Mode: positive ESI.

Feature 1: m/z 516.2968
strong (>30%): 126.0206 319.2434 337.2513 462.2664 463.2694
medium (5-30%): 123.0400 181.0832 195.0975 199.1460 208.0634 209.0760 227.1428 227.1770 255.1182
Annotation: The ion is C26H46NO7S+. RT = 4.9 min

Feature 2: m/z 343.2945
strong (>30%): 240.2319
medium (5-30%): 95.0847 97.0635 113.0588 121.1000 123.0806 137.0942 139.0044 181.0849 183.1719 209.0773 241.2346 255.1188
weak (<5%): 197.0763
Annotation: Ion formula probably C19H39N2O3+. RT = 5.7 min

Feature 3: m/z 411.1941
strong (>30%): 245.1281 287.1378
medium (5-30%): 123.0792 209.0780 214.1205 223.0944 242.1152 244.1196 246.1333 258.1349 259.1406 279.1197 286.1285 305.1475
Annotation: Not annotated. RT = 4.8 min

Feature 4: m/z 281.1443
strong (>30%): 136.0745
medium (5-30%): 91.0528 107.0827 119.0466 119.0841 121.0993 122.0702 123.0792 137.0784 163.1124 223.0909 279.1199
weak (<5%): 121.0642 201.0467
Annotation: Unassigned. RT = 0.7 min

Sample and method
Study organism: Homo sapiens
Acquired on: maXis
Run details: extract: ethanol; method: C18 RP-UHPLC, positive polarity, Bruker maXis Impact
Project: CIAO C18-LC-MS/MS Positive Polarity
Accession: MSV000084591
